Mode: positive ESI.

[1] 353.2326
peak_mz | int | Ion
95.0862 | 181 | C7H11+
97.0655 | 672 | C6H9O+
99.0447 | 276 | C5H7O2+
101.0603 | 145 | C5H9O2+
109.1017 | 114 | C8H13+
115.0759 | 167 | C6H11O2+
119.0862 | 130 | C9H11+
121.1017 | 215 | C9H13+
123.0809 | 999 | C8H11O+
137.0964 | 130 | C9H13O+
Interpretation: Ion C20H33O5+, likely [M+H]+ of C20H32O5; structure open. (p = 0.81). RT 1718 s.

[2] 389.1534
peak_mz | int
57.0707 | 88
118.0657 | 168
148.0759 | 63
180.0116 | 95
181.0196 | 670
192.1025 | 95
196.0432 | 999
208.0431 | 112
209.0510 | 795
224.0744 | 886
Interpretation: Low-mass fragments fit 118.0657 C8H8N+, 57.0707 C4H9+. RT 1410 s.

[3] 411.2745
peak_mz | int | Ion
95.0863 | 238 | C7H11+
97.0655 | 388 | C6H9O+
99.0448 | 167 | C5H7O2+
101.0604 | 113 | C5H9O2+
115.0759 | 79 | C6H11O2+
121.0289 | 104 | C7H5O2+
121.1016 | 134 | C9H13+
123.0810 | 999 | C8H11O+
137.0966 | 120 | C9H13O+
148.0758 | 133 | 
Interpretation: Ion formula probably C23H39O6+. (p = 0.56). RT 1717 s.

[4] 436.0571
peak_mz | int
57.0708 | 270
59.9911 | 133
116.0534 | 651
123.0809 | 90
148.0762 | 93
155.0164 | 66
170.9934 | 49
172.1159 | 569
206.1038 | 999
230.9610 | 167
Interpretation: Low-mass fragments fit 123.0809 C8H11O+, 57.0708 C4H9+. RT 1986 s.

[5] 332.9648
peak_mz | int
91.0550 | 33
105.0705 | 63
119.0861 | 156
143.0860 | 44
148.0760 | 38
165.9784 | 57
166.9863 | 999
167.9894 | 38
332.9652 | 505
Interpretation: Possibly a dimer of the ion at 166.9863. Low-mass fragments fit 119.0861 C9H11+, 105.0705 C8H9+. RT 1724 s.

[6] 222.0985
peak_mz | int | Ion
55.0551 | 73 | C4H7+ (loss of C5H13NOS2)
57.0708 | 503 | C4H9+ (loss of C5H11NOS2)
59.9911 | 226 | CH2NS+ (loss of C8H18OS)
89.0426 | 56 | C4H9S+ (loss of C5H11NOS)
116.0534 | 999 | C5H10NS+ (loss of C4H10OS)
149.0238 | 184 | 
166.0867 | 249 | 
172.1159 | 812 | C9H18NS+ (loss of H2OS)
204.0881 | 75 | C9H18NS2+ (loss of H2O)
222.0973 | 77 | C9H20NOS2+ (precursor)
Interpretation: Tentatively hydroxy N,N-dibutylcarbamodithioate, CCCCN(CCCC)C(=S)SO or a related isomer (C9H19NOS2, [M+H]+). (p = 0.51). RT 1598 s.
Candidates for C9H19NOS2 [M+H]+, with the chance of each: hydroxy N,N-dibutylcarbamodithioate, CCCCN(CCCC)C(=S)SO, p=0.35; something else, p=0.65

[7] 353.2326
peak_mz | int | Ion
97.0655 | 160 | C6H9O+
99.0448 | 189 | C5H7O2+
115.0760 | 52 | C6H11O2+
119.0861 | 68 | C9H11+
121.1017 | 58 | C9H13+
123.0810 | 999 | C8H11O+
148.0762 | 53 | 
157.0866 | 57 | C8H13O3+ (loss of C12H20O2)
174.1282 | 77 | 
181.1228 | 220 | C11H17O2+ (loss of C9H16O3)
Interpretation: Ion C20H33O5+, likely [M+H]+ of C20H32O5; structure open. (p = 0.82). RT 1599 s.

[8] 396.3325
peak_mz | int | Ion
57.0708 | 216 | C4H9+
71.0499 | 113 | C4H7O+
71.0864 | 223 | C5H11+
85.1020 | 257 | C6H13+
89.0604 | 999 | C4H9O2+
121.0893 | 61 | 
123.0812 | 56 | C8H11O+
133.0863 | 325 | C6H13O3+
148.0761 | 405 | 
153.0789 | 101 | 
Interpretation: Tentatively 2-[2-[2-[2-(2-decoxyethoxy)ethoxy]ethoxy]ethoxy]ethanol, CCCCCCCCCCOCCOCCOCCOCCOCCO or a related isomer (C20H42O6, [M+NH4]+). Likely class: Organooxygen compounds. (p = 0.52). RT 1638 s.
Candidates for C20H42O6 [M+NH4]+, with the chance of each: 2-[2-[2-[2-(2-decoxyethoxy)ethoxy]ethoxy]ethoxy]ethanol, CCCCCCCCCCOCCOCCOCCOCCOCCO, p=0.36; CCCCC(C)CCCCOCCOCCOCCOCCOCCO, p=0.06; CCCCCCC(C)CCOCCOCCOCCOCCOCCO, p=0.05; CC(C)CCCCCCCOCCOCCOCCOCCOCCO, p=0.04; CCCCCC(C)CCCOCCOCCOCCOCCOCCO, p=0.04; something else, p=0.45

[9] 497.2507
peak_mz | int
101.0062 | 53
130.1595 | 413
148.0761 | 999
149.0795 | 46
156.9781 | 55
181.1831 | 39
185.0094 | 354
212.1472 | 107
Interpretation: Low-mass fragments fit 130.1595 C8H20N+. Formula candidates: C25H41N2O4S2+, score 0.26. RT 1644 s.

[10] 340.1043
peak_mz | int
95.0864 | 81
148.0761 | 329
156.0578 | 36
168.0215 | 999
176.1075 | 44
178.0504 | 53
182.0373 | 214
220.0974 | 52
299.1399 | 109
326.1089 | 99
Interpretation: Low-mass fragments fit 95.0864 C7H11+. Formula candidates: C15H18NO8+, score 0.49; C16H22NO3S2+, score 0.10. RT 1345 s.

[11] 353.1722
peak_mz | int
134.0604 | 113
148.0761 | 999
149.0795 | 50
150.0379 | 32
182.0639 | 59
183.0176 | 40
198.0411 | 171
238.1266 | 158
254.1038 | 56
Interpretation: Formula candidates: C18H29N2OS2+, score 0.11. RT 1967 s.

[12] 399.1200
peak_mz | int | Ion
57.0709 | 42 | C4H9+
148.0762 | 47 | C9H10NO+
181.0197 | 51 | 
196.0434 | 102 | C9H10NO2S+
202.0692 | 999 | C12H12NS+ (loss of C9H11NO2S)
203.0763 | 188 | 
Interpretation: Ion formula probably C21H23N2O2S2+. (p = 0.51). RT 1655 s.

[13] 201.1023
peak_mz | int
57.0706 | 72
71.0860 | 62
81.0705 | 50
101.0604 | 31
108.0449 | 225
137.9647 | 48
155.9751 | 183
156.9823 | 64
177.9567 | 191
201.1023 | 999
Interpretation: Low-mass fragments fit 108.0449 C6H6NO+, 81.0705 C6H9+, 71.0860 C5H11+, 57.0706 C4H9+. RT 2033 s.

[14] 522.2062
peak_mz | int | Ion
148.0762 | 495 | C9H10NO+
162.0918 | 200 | C10H12NO+
178.0327 | 999 | C9H8NOS+
181.0197 | 320 | C8H7NO2S+•
191.0644 | 157 | C10H11N2S+
196.0434 | 397 | C9H10NO2S+
206.0819 | 150 | C11H12NO3+
311.0858 | 116 | C17H15N2O2S+
325.1556 | 117 | C19H21N2O3+ (loss of C9H11NO2S)
371.1441 | 97 | C20H23N2O3S+ (loss of C8H9NO2)
Interpretation: Ion formula probably C28H32N3O5S+. (p = 0.75). RT 1287 s.

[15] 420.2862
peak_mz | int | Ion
57.0708 | 745 | C4H9+
71.0500 | 61 | C4H7O+
97.0655 | 66 | C6H9O+
130.1594 | 55 | C8H20N+
148.0762 | 146 | C9H10NO+
149.0797 | 60 | 
252.1714 | 999 | C13H22N3O2+ (loss of C10H16O2)
307.1899 | 58 | 
336.2291 | 874 | C18H30N3O3+ (loss of C5H8O)
337.2326 | 83 | 
Interpretation: Ion C23H38N3O4+, likely [M+H]+ of C23H37N3O4; structure open. (p = 0.79). RT 1307 s.
Candidates for C23H37N3O4 [M+H]+, with the chance of each: CCOc1c(NC(=O)C(C)(C)C)cc(NC(=O)C(C)(C)C)cc1NC(=O)C(C)(C)C (in silico), p=0.10; something else, p=0.90

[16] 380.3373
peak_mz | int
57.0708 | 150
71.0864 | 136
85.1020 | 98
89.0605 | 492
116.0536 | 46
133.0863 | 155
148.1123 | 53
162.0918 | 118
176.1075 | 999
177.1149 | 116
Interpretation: Ion formula C20H46NO5+; adduct and structure open. RT 2013 s.

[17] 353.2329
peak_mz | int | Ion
95.0862 | 73 | C7H11+
97.0656 | 287 | C6H9O+
99.0448 | 215 | C5H7O2+
101.0604 | 50 | C5H9O2+
115.0760 | 74 | C6H11O2+
119.0862 | 53 | C9H11+
121.1016 | 78 | C9H13+
123.0810 | 999 | C8H11O+
141.0913 | 82 | C8H13O2+
181.1227 | 166 | C11H17O2+ (loss of C9H16O3)
Interpretation: Ion C20H33O5+, likely [M+H]+ of C20H32O5; structure open. (p = 0.82). RT 1473 s.

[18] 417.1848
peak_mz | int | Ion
118.0657 | 78 | C8H8N+
148.0761 | 66 | C9H10NO+
151.0453 | 48 | 
192.1024 | 59 | C11H14NO2+
196.0433 | 77 | C9H10NO2S+
208.0433 | 105 | C10H10NO2S+
209.0510 | 856 | C10H11NO2S+•
210.0546 | 37 | 
224.0744 | 999 | C11H14NO2S+ (loss of C11H15NO2)
225.0778 | 55 | 
Interpretation: Ion C22H29N2O4S+, likely [M+H]+ of C22H28N2O4S; structure open. (p = 0.73). RT 1936 s.

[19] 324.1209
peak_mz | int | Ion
71.0500 | 91 | C4H7O+
107.0737 | 29 | C7H9N+•
134.0604 | 85 | C8H8NO+ (loss of C9H9F3O)
148.0761 | 80 | C9H10NO+ (loss of C8H7F3O)
167.9940 | 39 | 
236.0204 | 120 | 
264.0994 | 24 | 
309.0979 | 251 | C16H14F3NO2+•
310.1013 | 27 | 
324.1214 | 999 | C17H17F3NO2+ (precursor)
Interpretation: Ion C17H17F3NO2+, likely [M+H]+ of C17H16F3NO2; structure open. (p = 0.77). RT 1745 s.

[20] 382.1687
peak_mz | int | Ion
71.0500 | 763 | C4H7O+
182.0373 | 193 | 
184.0344 | 76 | 
209.0512 | 137 | C10H11NO2S+•
224.0747 | 999 | C11H14NO2S+ (loss of C8H14O3)
225.0779 | 59 | 
248.0745 | 37 | 
266.0857 | 64 | C13H16NO3S+ (loss of C6H12O2)
294.1166 | 98 | C15H20NO3S+ (loss of C4H8O2)
312.1272 | 67 | C15H22NO4S+ (loss of C4H6O)
Interpretation: Ion formula probably C19H28NO5S+. (p = 0.68). RT 1338 s.

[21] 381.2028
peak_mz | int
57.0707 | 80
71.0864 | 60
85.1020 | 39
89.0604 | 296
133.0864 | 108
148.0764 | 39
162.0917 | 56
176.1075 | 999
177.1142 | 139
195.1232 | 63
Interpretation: Formula candidates: C19H29N2O6+, score 0.59. If right, neutral C19H28N2O6, [M+H]+. Under C19H29N2O6+: peaks explained: 195.1232 C8H19O5+, 177.1142 C8H17O4+, 176.1075 C11H14NO+, 162.0917 C10H12NO+, 133.0864 C6H13O3+, 89.0604 C4H9O2+, 71.0864 C5H11+, 57.0707 C4H9+. RT 2010 s.

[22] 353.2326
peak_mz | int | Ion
57.0709 | 61 | C4H9+
89.0604 | 96 | 
97.0656 | 125 | C6H9O+
99.0448 | 175 | C5H7O2+
119.0863 | 70 | C9H11+
121.1018 | 59 | C9H13+
123.0810 | 999 | C8H11O+
141.0914 | 62 | C8H13O2+
148.0761 | 73 | 
181.1229 | 250 | C11H17O2+ (loss of C9H16O3)
Interpretation: Ion C20H33O5+, likely [M+H]+ of C20H32O5; structure open. (p = 0.82). RT 1631 s.

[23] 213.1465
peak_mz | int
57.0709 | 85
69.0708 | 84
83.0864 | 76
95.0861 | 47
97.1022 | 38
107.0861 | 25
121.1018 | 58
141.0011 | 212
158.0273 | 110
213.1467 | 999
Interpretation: No annotation. RT 1912 s.

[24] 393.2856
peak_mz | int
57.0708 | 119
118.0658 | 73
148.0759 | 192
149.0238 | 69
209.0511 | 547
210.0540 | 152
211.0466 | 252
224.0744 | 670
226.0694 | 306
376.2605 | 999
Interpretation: Neutral losses: NH3 to 376.2605. Low-mass fragments fit 118.0658 C8H8N+. RT 2033 s.

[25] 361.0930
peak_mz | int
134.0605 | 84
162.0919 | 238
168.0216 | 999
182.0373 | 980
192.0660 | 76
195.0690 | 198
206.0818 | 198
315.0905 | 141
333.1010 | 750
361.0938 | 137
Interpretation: Formula candidates: C19H13N4O4+, score 0.14. RT 1315 s.

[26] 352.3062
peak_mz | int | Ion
57.0708 | 186 | C4H9+
71.0864 | 239 | C5H11+
85.1020 | 265 | C6H13+
89.0605 | 999 | 
97.0655 | 132 | C6H9O+
99.0448 | 164 | C5H7O2+
123.0810 | 867 | C8H11O+
133.0865 | 270 | 
148.0760 | 174 | 
181.1229 | 207 | C11H17O2+ (loss of C7H25NO3)
Interpretation: Ion formula probably C18H42NO5+. (p = 0.81). RT 1636 s.
Candidates for C18H38O5 [M+NH4]+, with the chance of each: 2-[2-[2-(2-decoxyethoxy)ethoxy]ethoxy]ethanol, CCCCCCCCCCOCCOCCOCCOCCO, p=0.38; 2-[2-[2-[2-(2-methylnonoxy)ethoxy]ethoxy]ethoxy]ethanol, CCCCCCCC(C)COCCOCCOCCOCCO, p=0.05; 2-[2-[2-[2-(7-methylnonoxy)ethoxy]ethoxy]ethoxy]ethanol, CCC(C)CCCCCCOCCOCCOCCOCCO, p=0.04; 2-[2-[2-[2-(4-methylnonoxy)ethoxy]ethoxy]ethoxy]ethanol, CCCCCC(C)CCCOCCOCCOCCOCCO, p=0.04; 2-[2-(2-dodecylperoxyethoxy)ethoxy]ethanol, CCCCCCCCCCCCOOCCOCCOCCO, p=0.04; something else, p=0.45

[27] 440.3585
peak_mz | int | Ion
57.0708 | 249 | C4H9+
71.0864 | 256 | C5H11+
73.0657 | 57 | C4H9O+
83.0863 | 44 | C6H11+
85.1020 | 272 | C6H13+
89.0605 | 999 | C4H9O2+
133.0864 | 360 | C6H13O3+
148.0762 | 185 | 
172.1156 | 64 | 
177.1125 | 60 | C8H17O4+
Interpretation: Tentatively CCCCCCCCCCOCCOCCOCCOCCOCCOCCO or a related isomer (C22H46O7, [M+NH4]+). (p = 0.52). RT 1630 s.
Candidates for C22H46O7 [M+NH4]+, with the chance of each: CCCCCCCCCCOCCOCCOCCOCCOCCOCCO, p=0.36; CC(C)CCCCCCCOCCOCCOCCOCCOCCOCCO, p=0.06; something else, p=0.58

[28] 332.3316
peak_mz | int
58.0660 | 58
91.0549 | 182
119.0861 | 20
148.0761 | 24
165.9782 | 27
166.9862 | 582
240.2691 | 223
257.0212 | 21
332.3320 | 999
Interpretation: Ion formula C23H42N+; adduct and structure open. RT 1892 s.

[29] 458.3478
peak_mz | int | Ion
57.0708 | 246 | C4H9+
71.0864 | 498 | C5H11+
85.1020 | 345 | C6H13+
89.0605 | 999 | 
121.0654 | 808 | C8H9O+
133.0864 | 546 | 
148.0757 | 147 | 
165.0914 | 476 | C10H13O2+
247.2058 | 220 | 
291.2324 | 159 | 
Interpretation: Tentatively CCCCCCCCCc1ccc(OCCOCCOCCOCCOCCO)cc1 or a related isomer (C25H44O6, [M+NH4]+). (p = 0.51). RT 1869 s.
Candidates for C25H44O6 [M+NH4]+, with the chance of each: CCCCCCCCCc1ccc(OCCOCCOCCOCCOCCO)cc1, p=0.09; CCCCCCC(C)(C)c1ccc(OCCOCCOCCOCCOCCO)cc1, p=0.09; something else, p=0.82

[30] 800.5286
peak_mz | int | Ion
57.0708 | 176 | C4H9+
207.1137 | 39 | 
308.1976 | 999 | 
309.2003 | 61 | 
374.2448 | 712 | 
375.2481 | 65 | 
392.2555 | 925 | 
393.2585 | 88 | 
Interpretation: Ion C42H70N7O8+, likely [2M+NH4]+ of C21H33N3O4; structure open. Another ion of the same compound would help confirm this. (p = 0.70). RT 1389 s.

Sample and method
Source given for the study: environmental samples
This injection: material: fracking fluid; method: hydroxyl derivatization
Data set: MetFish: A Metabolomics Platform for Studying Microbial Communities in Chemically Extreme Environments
